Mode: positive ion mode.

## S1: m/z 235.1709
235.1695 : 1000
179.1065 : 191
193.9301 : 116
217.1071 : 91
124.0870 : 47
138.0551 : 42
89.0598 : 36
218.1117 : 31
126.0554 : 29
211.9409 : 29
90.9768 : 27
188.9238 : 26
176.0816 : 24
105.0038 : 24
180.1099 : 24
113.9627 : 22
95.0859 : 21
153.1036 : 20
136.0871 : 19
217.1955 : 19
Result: Best ion formula, uncertain: C15H23O2+. Eluted at 2.3 min.

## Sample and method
Mass spectrometer: Q Exactive
Run type: blank
Title: ONR RatStudy
Tags: Sleep Deprivation
